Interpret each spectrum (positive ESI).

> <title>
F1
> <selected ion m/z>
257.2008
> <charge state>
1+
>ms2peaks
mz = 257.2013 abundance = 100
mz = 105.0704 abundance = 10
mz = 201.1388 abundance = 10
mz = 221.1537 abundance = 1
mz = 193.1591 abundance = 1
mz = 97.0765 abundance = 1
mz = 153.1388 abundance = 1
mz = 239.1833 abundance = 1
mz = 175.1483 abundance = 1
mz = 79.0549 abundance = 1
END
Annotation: Best ion formula, uncertain: C17H25N2+. RT 5.6 min.
Peaks: 79.0549 C6H7+; 97.0765 C5H9N2+; 105.0704 C8H9+; 153.1388 C9H17N2+; 175.1483 C13H19+ (loss of C4H6N2); 201.1388 C13H17N2+ (loss of C4H8); 257.2013 C17H25N2+ precursor

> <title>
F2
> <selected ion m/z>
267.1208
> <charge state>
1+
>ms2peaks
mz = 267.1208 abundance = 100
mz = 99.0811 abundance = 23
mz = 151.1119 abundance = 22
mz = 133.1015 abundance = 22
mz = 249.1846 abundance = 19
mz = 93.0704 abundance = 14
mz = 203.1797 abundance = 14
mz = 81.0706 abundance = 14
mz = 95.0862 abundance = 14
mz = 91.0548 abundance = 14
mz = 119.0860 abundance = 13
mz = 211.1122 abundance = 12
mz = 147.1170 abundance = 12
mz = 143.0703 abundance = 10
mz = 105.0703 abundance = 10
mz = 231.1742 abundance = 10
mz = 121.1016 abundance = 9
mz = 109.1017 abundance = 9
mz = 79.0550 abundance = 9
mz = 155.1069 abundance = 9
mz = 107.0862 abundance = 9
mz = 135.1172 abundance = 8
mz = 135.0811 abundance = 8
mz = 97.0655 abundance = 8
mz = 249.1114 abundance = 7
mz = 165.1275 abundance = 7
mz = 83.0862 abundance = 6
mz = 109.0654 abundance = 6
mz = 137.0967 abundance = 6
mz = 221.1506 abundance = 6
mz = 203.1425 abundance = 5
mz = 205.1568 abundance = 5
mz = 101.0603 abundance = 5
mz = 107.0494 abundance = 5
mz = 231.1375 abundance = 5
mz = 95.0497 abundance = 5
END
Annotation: Best ion formula, uncertain: C12H20NaO5+. The call may need more than this one scan. RT 5.5 min.
Peaks: 79.0550 C6H7+; 81.0706 C6H9+; 83.0862 C6H11+; 91.0548 C7H7+; 93.0704 C7H9+; 95.0497 C6H7O+; 95.0862 C7H11+; 97.0655 C6H9O+; 99.0811 C6H11O+; 101.0603 C5H9O2+; 105.0703 C8H9+; 107.0494 C7H7O+; 107.0862 C8H11+; 109.0654 C7H9O+; 109.1017 C8H13+; 119.0860 C9H11+; 121.1016 C9H13+; 133.1015 C10H13+; 135.0811 C9H11O+; 135.1172 C10H15+; 137.0967 C9H13O+; 143.0703 C7H11O3+; 147.1170 C11H15+; 151.1119 C10H15O+; 155.1069 C9H15O2+; 165.1275 C11H17O+; 249.1114 C12H18NaO4+ (loss of H2O); 267.1208 C12H20NaO5+ precursor

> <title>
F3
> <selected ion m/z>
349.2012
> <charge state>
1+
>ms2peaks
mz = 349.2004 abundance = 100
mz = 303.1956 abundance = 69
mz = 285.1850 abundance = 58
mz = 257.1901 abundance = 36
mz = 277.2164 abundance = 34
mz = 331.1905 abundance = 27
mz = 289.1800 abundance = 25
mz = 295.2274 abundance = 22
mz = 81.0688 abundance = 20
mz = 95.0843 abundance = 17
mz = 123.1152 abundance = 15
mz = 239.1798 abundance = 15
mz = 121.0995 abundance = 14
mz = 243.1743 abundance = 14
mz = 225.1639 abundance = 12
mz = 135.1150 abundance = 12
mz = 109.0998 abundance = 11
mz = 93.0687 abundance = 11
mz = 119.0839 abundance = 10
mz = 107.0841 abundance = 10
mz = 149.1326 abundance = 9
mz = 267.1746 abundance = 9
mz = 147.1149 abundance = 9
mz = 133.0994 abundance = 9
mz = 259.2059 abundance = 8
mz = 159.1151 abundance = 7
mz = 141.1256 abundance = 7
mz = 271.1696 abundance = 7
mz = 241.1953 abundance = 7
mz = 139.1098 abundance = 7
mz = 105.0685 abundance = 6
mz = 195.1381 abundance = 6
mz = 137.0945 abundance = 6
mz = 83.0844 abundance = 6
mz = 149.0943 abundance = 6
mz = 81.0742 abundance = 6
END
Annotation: Ion C20H29O5+, likely [M+H]+ of C20H28O5; structure open. RT 5.6 min.
Structure candidates for C20H28O5 [M+H]+, most likely first: Gibberellin A53, C=C1CC23CC1(O)CCC2C1(C)CCCC(C)(C(=O)O)C1C3C(=O)O 8%; C=C1CC23CC1CCC2C1(CO)CCCC(C)(C(=O)O)C1C3C(=O)O 7%; C=C1CC2(C=O)CC1CCC2C1(C)CCCC(C)(C(=O)O)C1C(=O)O 3%; not listed 82%
Peaks: 149.1326 C11H17+; 195.1381 C12H19O2+; 225.1639 C17H21+; 239.1798 C18H23+; 241.1953 C18H25+; 243.1743 C17H23O+; 257.1901 C18H25O+ (loss of C2H4O4); 259.2059 C18H27O+ (loss of C2H2O4); 267.1746 C19H23O+ (loss of CH6O4); 271.1696 C18H23O2+ (loss of C2H6O3); 277.2164 C18H29O2+ (loss of C2O3); 285.1850 C19H25O2+ (loss of CH2O2 + H2O); 289.1800 C18H25O3+ (loss of C2H4O2); 303.1956 C19H27O3+ (loss of CH2O2); 331.1905 C20H27O4+ (loss of H2O); 349.2004 C20H29O5+ precursor

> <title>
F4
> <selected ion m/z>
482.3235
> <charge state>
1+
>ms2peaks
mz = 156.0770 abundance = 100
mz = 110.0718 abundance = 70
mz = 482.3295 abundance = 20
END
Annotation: Best ion formula, uncertain: C28H45NNaO4+. This ion alone may not settle the call. RT 5.6 min.

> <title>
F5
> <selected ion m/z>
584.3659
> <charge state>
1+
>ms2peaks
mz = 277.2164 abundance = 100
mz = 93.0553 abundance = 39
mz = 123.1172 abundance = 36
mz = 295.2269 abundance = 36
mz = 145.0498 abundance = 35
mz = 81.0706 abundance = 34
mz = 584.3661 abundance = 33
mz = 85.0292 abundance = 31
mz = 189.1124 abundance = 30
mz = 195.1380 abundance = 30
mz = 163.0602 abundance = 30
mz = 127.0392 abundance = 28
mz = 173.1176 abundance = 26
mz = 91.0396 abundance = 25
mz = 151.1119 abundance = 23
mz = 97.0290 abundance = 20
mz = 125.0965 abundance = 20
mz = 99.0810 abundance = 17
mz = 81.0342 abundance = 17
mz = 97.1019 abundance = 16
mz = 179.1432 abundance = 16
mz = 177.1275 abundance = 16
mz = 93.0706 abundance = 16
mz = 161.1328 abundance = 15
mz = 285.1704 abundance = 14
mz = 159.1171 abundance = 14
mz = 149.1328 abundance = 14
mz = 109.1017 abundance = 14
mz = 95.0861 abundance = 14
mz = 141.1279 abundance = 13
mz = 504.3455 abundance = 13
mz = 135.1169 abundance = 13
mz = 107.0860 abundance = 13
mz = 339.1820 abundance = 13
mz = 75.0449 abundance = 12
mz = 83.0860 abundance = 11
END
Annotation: Ion C27H54NO12+, likely [M+NH4]+ of C27H50O12; structure open. RT 5.8 min.
Peaks: 75.0449 C3H7O2+; 81.0342 C5H5O+; 81.0706 C6H9+; 83.0860 C6H11+; 85.0292 C4H5O2+; 91.0396 C3H7O3+; 93.0553 C3H9O3+; 93.0706 C7H9+; 95.0861 C7H11+; 97.0290 C5H5O2+; 97.1019 C7H13+; 99.0810 C6H11O+; 107.0860 C8H11+; 109.1017 C8H13+; 123.1172 C9H15+; 125.0965 C8H13O+; 127.0392 C6H7O3+; 135.1169 C10H15+; 141.1279 C9H17O+; 145.0498 C6H9O4+; 149.1328 C11H17+; 151.1119 C10H15O+; 159.1171 C12H15+; 161.1328 C12H17+; 163.0602 C6H11O5+; 173.1176 C9H17O3+; 177.1275 C12H17O+; 179.1432 C12H19O+; 189.1124 C9H17O4+; 195.1380 C12H19O2+; 277.2164 C18H29O2+; 285.1704 C15H25O5+; 295.2269 C18H31O3+; 584.3661 C27H54NO12+ precursor

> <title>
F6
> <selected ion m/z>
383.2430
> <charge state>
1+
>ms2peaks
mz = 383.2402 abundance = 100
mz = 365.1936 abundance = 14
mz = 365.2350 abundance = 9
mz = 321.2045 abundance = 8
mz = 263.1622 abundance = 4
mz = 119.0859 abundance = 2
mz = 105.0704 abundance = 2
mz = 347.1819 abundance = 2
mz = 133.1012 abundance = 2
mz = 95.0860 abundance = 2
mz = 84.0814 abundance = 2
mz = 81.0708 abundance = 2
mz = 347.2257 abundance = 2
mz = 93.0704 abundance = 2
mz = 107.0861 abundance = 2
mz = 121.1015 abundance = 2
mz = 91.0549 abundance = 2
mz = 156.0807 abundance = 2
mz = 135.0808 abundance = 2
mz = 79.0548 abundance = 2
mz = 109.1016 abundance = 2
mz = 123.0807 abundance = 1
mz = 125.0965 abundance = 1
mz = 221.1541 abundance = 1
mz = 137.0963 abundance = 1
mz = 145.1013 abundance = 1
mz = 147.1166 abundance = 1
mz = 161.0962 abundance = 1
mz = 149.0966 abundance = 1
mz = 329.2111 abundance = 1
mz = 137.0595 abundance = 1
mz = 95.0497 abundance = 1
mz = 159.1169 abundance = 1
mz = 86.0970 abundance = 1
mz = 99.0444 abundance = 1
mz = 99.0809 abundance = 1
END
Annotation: By mass alone: 159.1169 C12H15+, 156.0807 C11H10N+, 149.0966 C10H13O+, 147.1166 C11H15+, 145.1013 C11H13+, 135.0808 C9H11O+, 133.1012 C10H13+, 125.0965 C8H13O+, 123.0807 C8H11O+, 121.1015 C9H13+, 119.0859 C9H11+, 109.1016 C8H13+, 107.0861 C8H11+, 105.0704 C8H9+, 99.0809 C6H11O+, 99.0444 C5H7O2+, 95.0860 C7H11+, 95.0497 C6H7O+, 93.0704 C7H9+, 91.0549 C7H7+, 86.0970 C5H12N+, 84.0814 C5H10N+, 81.0708 C6H9+, 79.0548 C6H7+. RT 5.8 min.

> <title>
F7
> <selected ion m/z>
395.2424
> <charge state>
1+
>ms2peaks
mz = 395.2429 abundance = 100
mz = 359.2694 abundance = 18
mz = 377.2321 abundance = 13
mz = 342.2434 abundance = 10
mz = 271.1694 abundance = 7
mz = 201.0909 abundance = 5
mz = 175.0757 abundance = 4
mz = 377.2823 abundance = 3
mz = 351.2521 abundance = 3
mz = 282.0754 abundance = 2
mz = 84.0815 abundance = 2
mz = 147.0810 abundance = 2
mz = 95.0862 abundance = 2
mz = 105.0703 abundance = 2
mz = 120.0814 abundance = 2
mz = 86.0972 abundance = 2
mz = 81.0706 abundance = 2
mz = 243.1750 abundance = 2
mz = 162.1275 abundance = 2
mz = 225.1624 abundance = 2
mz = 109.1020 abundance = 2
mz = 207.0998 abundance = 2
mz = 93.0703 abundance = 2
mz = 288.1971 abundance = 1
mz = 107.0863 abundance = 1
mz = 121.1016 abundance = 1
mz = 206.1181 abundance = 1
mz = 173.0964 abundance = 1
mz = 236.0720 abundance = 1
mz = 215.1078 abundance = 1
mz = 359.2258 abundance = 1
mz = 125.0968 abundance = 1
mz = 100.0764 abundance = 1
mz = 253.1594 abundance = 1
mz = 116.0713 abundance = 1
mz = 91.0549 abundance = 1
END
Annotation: Losses from the precursor: H2O to 377.2321, CO2 to 351.2521. By mass alone: 162.1275 C11H16N+, 125.0968 C8H13O+, 121.1016 C9H13+, 120.0814 C8H10N+, 116.0713 C5H10NO2+, 109.1020 C8H13+, 107.0863 C8H11+, 105.0703 C8H9+, 100.0764 C5H10NO+, 95.0862 C7H11+, 93.0703 C7H9+, 91.0549 C7H7+, 86.0972 C5H12N+, 84.0815 C5H10N+, 81.0706 C6H9+. RT 5.4 min.

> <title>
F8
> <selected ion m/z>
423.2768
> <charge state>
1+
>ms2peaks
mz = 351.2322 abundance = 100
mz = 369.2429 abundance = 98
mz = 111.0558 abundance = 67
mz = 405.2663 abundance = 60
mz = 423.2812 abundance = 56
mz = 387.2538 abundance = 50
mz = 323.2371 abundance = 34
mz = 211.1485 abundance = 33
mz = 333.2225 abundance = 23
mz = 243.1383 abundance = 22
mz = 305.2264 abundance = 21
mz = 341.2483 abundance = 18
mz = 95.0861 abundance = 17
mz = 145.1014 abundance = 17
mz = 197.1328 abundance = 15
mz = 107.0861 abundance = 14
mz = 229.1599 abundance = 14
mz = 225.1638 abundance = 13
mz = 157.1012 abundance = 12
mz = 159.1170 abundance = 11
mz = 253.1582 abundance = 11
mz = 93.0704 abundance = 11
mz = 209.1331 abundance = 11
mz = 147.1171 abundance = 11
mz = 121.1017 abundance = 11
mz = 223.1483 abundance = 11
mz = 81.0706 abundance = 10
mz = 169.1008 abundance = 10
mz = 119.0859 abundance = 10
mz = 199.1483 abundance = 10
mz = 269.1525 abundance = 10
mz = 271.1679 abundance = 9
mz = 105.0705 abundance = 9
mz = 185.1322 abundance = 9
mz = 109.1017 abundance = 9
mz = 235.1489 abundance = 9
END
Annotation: Formula candidates: C25H35N4O2+, score 0.69. The first would be C25H34N4O2 as [M+H]+. If C25H35N4O2+: assigned ions: 405.2663 C25H33N4O+, 387.2538 C25H31N4+, 341.2483 C23H33O2+, 323.2371 C23H31O+, 305.2264 C23H29+, 243.1383 C16H19O2+, 235.1489 C18H19+, 229.1599 C16H21O+, 225.1638 C17H21+, 223.1483 C17H19+, 211.1485 C16H19+, 209.1331 C16H17+, 199.1483 C15H19+, 197.1328 C15H17+, 185.1322 C14H17+, 169.1008 C13H13+, 159.1170 C12H15+, 157.1012 C12H13+, 147.1171 C11H15+, 145.1014 C11H13+, 121.1017 C9H13+, 119.0859 C9H11+, 111.0558 C5H7N2O+, 109.1017 C8H13+, 107.0861 C8H11+, 105.0705 C8H9+, 95.0861 C7H11+, 93.0704 C7H9+, 81.0706 C6H9+. Losses from the precursor: H2O to 405.2663. RT 5.8 min.

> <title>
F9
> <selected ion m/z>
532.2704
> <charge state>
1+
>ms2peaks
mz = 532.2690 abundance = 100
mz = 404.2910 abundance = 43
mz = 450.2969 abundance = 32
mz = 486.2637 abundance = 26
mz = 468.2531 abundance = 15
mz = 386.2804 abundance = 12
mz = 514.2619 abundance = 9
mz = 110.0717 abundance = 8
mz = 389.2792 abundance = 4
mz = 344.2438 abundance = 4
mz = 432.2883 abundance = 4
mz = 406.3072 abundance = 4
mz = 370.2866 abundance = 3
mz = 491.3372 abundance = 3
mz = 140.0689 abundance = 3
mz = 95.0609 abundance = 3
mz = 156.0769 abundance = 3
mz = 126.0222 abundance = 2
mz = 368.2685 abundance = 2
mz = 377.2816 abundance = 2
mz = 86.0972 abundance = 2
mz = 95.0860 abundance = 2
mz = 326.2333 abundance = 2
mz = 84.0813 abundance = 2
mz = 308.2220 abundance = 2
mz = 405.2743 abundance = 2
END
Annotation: Formula candidates: C24H42N3O8S+, score 0.25; C24H44N3O6P2+, score 0.08. Losses from the precursor: H2O to 514.2619, CH2O2 to 486.2637, CH2O2 + H2O to 468.2531. By mass alone: 156.0769 C6H10N3O2+, 95.0860 C7H11+, 95.0609 C5H7N2+, 86.0972 C5H12N+. RT 5.6 min.

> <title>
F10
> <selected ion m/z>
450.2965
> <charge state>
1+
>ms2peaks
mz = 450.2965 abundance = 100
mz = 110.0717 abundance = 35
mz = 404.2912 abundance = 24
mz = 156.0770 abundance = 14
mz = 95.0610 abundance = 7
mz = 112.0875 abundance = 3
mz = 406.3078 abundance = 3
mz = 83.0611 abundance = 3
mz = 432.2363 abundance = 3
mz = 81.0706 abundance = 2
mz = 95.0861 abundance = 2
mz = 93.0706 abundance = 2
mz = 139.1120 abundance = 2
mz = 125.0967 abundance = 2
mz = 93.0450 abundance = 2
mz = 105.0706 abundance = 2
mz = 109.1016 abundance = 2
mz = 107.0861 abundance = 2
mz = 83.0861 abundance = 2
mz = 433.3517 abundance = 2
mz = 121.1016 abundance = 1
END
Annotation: Ion C24H40N3O5+, likely [M+H]+ of C24H39N3O5; structure open. Class: Carboxylic acids and derivatives. This scan alone may not settle the call. RT 5.8 min.
Peaks: 81.0706 C6H9+; 83.0611 C4H7N2+; 83.0861 C6H11+; 93.0450 C5H5N2+; 93.0706 C7H9+; 95.0610 C5H7N2+; 95.0861 C7H11+; 105.0706 C8H9+; 107.0861 C8H11+; 109.1016 C8H13+; 110.0717 C5H8N3+; 112.0875 C5H10N3+; 121.1016 C9H13+; 125.0967 C8H13O+; 139.1120 C9H15O+; 156.0770 C6H10N3O2+; 404.2912 C23H38N3O3+ (loss of CH2O2); 406.3078 C23H40N3O3+ (loss of CO2); 450.2965 C24H40N3O5+ precursor

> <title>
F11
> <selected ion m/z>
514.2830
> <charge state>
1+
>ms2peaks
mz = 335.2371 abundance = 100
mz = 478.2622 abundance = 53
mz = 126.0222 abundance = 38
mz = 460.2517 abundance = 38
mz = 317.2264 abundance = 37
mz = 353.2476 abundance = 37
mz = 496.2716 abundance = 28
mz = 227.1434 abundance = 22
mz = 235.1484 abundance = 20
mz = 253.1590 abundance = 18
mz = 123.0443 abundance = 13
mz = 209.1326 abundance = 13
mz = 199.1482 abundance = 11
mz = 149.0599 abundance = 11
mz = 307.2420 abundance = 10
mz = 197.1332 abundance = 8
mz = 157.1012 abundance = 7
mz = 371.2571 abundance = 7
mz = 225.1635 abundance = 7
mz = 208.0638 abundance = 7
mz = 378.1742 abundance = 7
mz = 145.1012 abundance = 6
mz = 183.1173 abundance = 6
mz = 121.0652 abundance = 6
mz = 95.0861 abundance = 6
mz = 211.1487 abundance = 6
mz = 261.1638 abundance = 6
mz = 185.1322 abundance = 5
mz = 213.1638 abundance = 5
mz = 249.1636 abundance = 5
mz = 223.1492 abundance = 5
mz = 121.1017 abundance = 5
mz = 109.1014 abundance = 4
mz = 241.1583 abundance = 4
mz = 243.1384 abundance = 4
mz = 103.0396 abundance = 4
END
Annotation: Tentatively 7-oxo-taurodeoxycholate, CC(CCC(=O)NCCS(=O)(=O)O)C1CCC2C3C(=O)CC4CC(O)CCC4(C)C3CC(O)C12C (C26H43NO7S, [M+H]+). Class: Steroids and steroid derivatives. RT 5.6 min.
Structure candidates for C26H43NO7S [M+H]+, most likely first: 7-oxo-taurodeoxycholate, CC(CCC(=O)NCCS(=O)(=O)O)C1CCC2C3C(=O)CC4CC(O)CCC4(C)C3CC(O)C12C 53%; not listed 47%
Peaks: 95.0861 C7H11+; 103.0396 C4H7O3+; 109.1014 C8H13+; 121.0652 C8H9O+; 121.1017 C9H13+; 123.0443 C7H7O2+; 126.0222 C2H8NO3S+; 145.1012 C11H13+; 149.0599 C9H9O2+; 157.1012 C12H13+; 183.1173 C14H15+; 185.1322 C14H17+; 197.1332 C15H17+; 199.1482 C15H19+; 208.0638 C7H14NO4S+; 209.1326 C16H17+; 211.1487 C16H19+; 213.1638 C16H21+; 223.1492 C17H19+; 225.1635 C17H21+; 227.1434 C16H19O+; 235.1484 C18H19+; 241.1583 C17H21O+; 243.1384 C16H19O2+; 249.1636 C19H21+; 253.1590 C18H21O+; 261.1638 C20H21+; 307.2420 C23H31+; 317.2264 C24H29+; 335.2371 C24H31O+; 353.2476 C24H33O2+; 371.2571 C24H35O3+; 460.2517 C26H38NO4S+ (loss of 3 H2O); 478.2622 C26H40NO5S+ (loss of 2 H2O); 496.2716 C26H42NO6S+ (loss of H2O)

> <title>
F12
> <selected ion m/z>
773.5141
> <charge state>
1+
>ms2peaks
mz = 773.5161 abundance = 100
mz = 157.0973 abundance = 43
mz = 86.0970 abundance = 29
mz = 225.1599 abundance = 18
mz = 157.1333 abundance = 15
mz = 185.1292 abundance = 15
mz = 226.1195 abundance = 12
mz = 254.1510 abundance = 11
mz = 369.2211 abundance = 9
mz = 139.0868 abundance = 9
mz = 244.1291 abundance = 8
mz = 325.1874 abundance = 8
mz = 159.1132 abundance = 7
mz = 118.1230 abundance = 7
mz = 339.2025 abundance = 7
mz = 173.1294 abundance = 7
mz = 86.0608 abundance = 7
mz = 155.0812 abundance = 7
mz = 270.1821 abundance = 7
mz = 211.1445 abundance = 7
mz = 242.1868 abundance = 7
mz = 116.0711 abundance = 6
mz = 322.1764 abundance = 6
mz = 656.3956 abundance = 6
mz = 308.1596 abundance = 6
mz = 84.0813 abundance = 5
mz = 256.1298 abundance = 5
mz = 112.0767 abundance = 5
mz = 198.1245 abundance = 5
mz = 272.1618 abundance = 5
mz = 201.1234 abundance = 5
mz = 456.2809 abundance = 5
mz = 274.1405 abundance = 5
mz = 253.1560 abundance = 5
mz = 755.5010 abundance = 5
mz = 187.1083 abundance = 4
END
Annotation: Best ion formula, uncertain: C36H69N8O10+. RT 5.5 min.
Peaks: 84.0813 C5H10N+; 86.0608 C4H8NO+; 86.0970 C5H12N+; 112.0767 C6H10NO+; 116.0711 C5H10NO2+; 118.1230 C6H16NO+; 139.0868 C7H11N2O+; 155.0812 C7H11N2O2+; 157.0973 C7H13N2O2+; 157.1333 C8H17N2O+; 159.1132 C7H15N2O2+; 173.1294 C8H17N2O2+; 185.1292 C9H17N2O2+; 187.1083 C8H15N2O3+; 198.1245 C9H16N3O2+; 201.1234 C9H17N2O3+; 211.1445 C11H19N2O2+; 225.1599 C12H21N2O2+; 226.1195 C10H16N3O3+; 242.1868 C12H24N3O2+; 244.1291 C10H18N3O4+; 253.1560 C13H21N2O3+; 254.1510 C12H20N3O3+; 256.1298 C11H18N3O4+; 270.1821 C13H24N3O3+; 322.1764 C16H24N3O4+; 755.5010 C36H67N8O9+ (loss of H2O); 773.5161 C36H69N8O10+ precursor

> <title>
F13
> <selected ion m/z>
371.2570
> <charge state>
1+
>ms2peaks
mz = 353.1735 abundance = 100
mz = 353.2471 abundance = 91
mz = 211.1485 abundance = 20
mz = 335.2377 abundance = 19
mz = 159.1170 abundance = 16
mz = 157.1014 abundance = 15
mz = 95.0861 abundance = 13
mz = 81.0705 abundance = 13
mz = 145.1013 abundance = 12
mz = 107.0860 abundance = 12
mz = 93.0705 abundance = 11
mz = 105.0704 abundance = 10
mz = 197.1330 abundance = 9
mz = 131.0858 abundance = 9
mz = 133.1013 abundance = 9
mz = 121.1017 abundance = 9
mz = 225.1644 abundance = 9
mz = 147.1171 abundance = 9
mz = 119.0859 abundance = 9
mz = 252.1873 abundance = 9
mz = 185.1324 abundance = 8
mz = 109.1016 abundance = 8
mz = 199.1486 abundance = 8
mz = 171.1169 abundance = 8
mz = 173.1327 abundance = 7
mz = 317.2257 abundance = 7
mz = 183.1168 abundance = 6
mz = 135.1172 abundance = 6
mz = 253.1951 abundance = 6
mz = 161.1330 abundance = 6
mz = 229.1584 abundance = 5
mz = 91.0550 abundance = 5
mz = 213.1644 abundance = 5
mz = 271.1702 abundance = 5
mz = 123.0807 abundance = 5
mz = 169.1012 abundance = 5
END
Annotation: The ion is C24H35O3+. Class: Steroids and steroid derivatives. RT 5.8 min.
Peaks: 81.0705 C6H9+; 91.0550 C7H7+; 93.0705 C7H9+; 95.0861 C7H11+; 105.0704 C8H9+; 107.0860 C8H11+; 109.1016 C8H13+; 119.0859 C9H11+; 121.1017 C9H13+; 123.0807 C8H11O+; 131.0858 C10H11+; 133.1013 C10H13+; 135.1172 C10H15+; 145.1013 C11H13+; 147.1171 C11H15+; 157.1014 C12H13+; 159.1170 C12H15+; 161.1330 C12H17+; 169.1012 C13H13+; 171.1169 C13H15+; 173.1327 C13H17+; 183.1168 C14H15+; 185.1324 C14H17+; 197.1330 C15H17+; 199.1486 C15H19+; 211.1485 C16H19+; 213.1644 C16H21+; 225.1644 C17H21+; 229.1584 C16H21O+; 253.1951 C19H25+; 271.1702 C18H23O2+; 317.2257 C24H29+ (loss of 3 H2O); 335.2377 C24H31O+ (loss of 2 H2O); 353.2471 C24H33O2+ (loss of H2O)

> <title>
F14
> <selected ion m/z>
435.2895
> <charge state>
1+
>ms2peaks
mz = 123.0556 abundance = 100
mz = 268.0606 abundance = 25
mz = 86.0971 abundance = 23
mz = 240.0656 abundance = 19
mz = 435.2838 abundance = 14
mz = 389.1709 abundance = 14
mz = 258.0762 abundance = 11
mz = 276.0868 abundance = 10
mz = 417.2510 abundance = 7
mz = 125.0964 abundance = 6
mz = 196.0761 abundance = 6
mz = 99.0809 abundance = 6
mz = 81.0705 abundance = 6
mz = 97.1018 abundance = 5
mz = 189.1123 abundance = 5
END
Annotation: By mass alone: 125.0964 C8H13O+, 123.0556 C6H7N2O+, 99.0809 C6H11O+, 97.1018 C7H13+, 86.0971 C5H12N+, 81.0705 C6H9+. Commonly read as 86.0971 (leucine or isoleucine immonium), though other structures fit. RT 5.7 min.

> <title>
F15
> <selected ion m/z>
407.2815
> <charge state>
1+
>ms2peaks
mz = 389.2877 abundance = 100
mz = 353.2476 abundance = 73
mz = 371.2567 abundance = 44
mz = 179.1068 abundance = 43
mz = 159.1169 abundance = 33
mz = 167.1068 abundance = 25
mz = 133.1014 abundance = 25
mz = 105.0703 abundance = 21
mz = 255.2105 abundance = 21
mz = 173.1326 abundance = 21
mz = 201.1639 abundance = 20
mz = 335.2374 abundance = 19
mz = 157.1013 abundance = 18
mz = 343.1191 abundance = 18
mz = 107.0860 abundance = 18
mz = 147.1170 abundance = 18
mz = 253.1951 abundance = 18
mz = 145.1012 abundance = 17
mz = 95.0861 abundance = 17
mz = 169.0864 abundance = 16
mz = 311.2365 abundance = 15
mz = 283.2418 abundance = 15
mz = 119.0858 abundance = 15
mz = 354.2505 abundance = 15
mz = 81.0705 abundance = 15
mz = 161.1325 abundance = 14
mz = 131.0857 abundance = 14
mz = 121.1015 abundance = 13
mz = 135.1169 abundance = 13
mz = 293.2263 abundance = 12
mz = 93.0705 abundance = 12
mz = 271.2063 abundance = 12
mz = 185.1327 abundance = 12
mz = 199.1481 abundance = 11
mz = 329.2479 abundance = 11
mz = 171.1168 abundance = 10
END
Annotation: Ion C24H39O5+, likely [M+H]+ of C24H38O5; structure open. Class: Steroids and steroid derivatives. RT 5.6 min.
Peaks: 81.0705 C6H9+; 93.0705 C7H9+; 95.0861 C7H11+; 105.0703 C8H9+; 107.0860 C8H11+; 119.0858 C9H11+; 121.1015 C9H13+; 131.0857 C10H11+; 133.1014 C10H13+; 135.1169 C10H15+; 145.1012 C11H13+; 147.1170 C11H15+; 157.1013 C12H13+; 159.1169 C12H15+; 161.1325 C12H17+; 167.1068 C10H15O2+; 169.0864 C9H13O3+; 171.1168 C13H15+; 173.1326 C13H17+; 179.1068 C11H15O2+; 185.1327 C14H17+; 199.1481 C15H19+; 201.1639 C15H21+; 255.2105 C19H27+; 271.2063 C19H27O+; 283.2418 C21H31+; 293.2263 C22H29+; 311.2365 C22H31O+ (loss of C2H8O4); 329.2479 C22H33O2+ (loss of C2H6O3); 335.2374 C24H31O+ (loss of H8O4); 353.2476 C24H33O2+ (loss of 3 H2O)

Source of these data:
Source: Mus musculus
MS platform: Q Exactive
Study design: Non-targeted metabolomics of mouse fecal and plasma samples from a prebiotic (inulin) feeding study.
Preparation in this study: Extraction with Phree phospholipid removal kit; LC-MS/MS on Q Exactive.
This injection: material: feces; treatment: inulin prebiotic; extract: Phree phospholipid removal kit
Dataset: Plasma and Fecal Samples
Tags: metabolomics, plasma
Accession: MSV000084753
